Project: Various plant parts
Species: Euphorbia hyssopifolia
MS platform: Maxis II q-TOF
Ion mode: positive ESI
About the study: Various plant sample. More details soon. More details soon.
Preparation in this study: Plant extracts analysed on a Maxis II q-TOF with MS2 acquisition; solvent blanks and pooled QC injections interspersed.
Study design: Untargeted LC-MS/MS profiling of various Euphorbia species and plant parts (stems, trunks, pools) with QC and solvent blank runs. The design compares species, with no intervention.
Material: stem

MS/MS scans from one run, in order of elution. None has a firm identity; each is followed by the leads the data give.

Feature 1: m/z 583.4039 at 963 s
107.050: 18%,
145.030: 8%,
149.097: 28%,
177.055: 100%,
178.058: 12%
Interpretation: Fragments with one fitting formula: 149.097 C10H13O+, 107.050 C7H7O+. No formula scored well. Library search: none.

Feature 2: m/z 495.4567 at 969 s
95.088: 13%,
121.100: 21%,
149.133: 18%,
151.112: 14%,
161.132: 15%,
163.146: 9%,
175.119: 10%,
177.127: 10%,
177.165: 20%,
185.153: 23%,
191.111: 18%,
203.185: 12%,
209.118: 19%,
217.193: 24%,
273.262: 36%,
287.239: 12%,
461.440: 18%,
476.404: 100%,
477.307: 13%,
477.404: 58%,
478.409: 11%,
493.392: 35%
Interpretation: Fragments with one fitting formula: 161.132 C12H17+, 151.112 C10H15O+. No formula scored well. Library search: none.

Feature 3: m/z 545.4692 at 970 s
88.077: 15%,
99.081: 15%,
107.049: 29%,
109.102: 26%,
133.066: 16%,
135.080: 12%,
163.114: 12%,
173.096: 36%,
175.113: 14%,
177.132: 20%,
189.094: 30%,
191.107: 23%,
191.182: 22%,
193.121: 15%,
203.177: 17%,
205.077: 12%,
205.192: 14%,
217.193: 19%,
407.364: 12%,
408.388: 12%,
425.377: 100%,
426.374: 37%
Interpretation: Fragments with one fitting formula: 109.102 C8H13+, 99.081 C6H11O+. No formula scored well. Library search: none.

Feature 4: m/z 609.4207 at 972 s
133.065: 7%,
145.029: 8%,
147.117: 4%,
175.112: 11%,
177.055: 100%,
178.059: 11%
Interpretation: Tentative composition C38H57O6+.

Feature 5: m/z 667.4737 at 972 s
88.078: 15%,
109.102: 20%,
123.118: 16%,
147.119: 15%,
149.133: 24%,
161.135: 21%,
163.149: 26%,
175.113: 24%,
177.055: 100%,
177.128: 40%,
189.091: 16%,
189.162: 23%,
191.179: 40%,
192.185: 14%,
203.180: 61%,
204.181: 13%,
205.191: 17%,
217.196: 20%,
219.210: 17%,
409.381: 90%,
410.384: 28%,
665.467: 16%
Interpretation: Fragments with one fitting formula: 123.118 C9H15+, 109.102 C8H13+. No formula scored well. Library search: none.

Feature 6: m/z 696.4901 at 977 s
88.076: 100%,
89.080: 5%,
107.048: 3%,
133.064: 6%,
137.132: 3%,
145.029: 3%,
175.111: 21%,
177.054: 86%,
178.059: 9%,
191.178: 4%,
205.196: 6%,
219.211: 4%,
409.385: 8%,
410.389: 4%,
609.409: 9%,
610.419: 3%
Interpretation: Fragments: 177.054 C10H9O3+, 175.111 C12H15O+. Tentative composition C42H66NO7+.

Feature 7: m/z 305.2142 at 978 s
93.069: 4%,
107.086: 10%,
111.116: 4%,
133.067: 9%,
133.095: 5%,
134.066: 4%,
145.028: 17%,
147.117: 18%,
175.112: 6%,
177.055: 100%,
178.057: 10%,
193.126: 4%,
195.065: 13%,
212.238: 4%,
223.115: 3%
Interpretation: Tentative formulas, best first: C19H29O3+ 0.76. Assuming C19H29O3+: assigned ions: 177.055 C10H9O3+, 145.028 C9H5O2+, 107.086 C8H11+. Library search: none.

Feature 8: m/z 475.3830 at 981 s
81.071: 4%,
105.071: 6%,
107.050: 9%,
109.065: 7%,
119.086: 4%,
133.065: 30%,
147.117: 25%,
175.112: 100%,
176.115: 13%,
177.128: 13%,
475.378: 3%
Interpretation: Tentative formulas, best first: C30H51O4+ 0.84. Assuming C30H51O4+: fragments: 177.128 C12H17O+, 175.112 C12H15O+, 133.065 C9H9O+, 109.065 C7H9O+, 107.050 C7H7O+, 105.071 C8H9+. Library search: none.

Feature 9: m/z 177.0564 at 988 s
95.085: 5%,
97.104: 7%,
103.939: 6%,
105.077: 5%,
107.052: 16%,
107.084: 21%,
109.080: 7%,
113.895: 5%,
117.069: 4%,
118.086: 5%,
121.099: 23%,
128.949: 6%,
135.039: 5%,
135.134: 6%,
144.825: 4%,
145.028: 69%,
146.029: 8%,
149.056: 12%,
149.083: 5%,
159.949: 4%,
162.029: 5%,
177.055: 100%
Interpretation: Losses from the precursor: CH4O to 145.028. Likely formula C10H8O3 ([M+H]+, ion C10H9O3+).

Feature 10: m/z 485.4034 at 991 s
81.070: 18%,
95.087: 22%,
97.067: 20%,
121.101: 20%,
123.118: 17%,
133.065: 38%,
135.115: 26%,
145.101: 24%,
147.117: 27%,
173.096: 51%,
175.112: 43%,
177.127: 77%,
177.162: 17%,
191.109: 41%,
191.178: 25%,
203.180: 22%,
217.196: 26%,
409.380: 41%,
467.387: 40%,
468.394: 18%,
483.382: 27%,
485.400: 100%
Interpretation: Assigned ions: 177.127 C12H17O+, 175.112 C12H15O+, 173.096 C12H13O+. Likely formula C32H52O3 ([M+H]+, ion C32H53O3+).

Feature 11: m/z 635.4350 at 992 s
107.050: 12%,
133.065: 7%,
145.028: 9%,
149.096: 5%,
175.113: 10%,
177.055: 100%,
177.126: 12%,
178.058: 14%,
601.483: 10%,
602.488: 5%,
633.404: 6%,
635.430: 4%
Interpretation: Assigned ions: 177.055 C10H9O3+, 175.113 C12H15O+, 149.096 C10H13O+, 145.028 C9H5O2+, 133.065 C9H9O+, 107.050 C7H7O+. Tentative composition C40H59O6+.

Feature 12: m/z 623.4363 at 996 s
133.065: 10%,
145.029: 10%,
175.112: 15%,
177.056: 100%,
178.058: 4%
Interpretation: Main product ions: 177.056 C10H9O3+, 175.112 C12H15O+, 145.029 C9H5O2+, 133.065 C9H9O+. Tentative composition C39H59O6+.

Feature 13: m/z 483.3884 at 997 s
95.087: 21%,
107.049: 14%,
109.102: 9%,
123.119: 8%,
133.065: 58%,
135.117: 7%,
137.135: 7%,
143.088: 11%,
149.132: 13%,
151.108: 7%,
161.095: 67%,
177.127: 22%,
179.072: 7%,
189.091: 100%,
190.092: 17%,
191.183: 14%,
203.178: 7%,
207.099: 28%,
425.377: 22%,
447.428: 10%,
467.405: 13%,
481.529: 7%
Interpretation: The ion is C32H51O3+. A better scan would help confirm this.

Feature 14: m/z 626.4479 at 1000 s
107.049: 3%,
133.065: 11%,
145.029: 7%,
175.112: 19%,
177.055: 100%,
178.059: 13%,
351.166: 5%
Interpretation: Fragments: 177.055 C10H9O3+, 175.112 C12H15O+, 145.029 C9H5O2+, 133.065 C9H9O+. Likely formula C38H56O6 ([M+NH4]+, ion C38H60NO6+).

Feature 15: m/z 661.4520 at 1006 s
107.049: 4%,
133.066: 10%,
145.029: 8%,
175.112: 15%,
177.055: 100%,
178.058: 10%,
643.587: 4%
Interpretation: Tentative composition C42H61O6+.
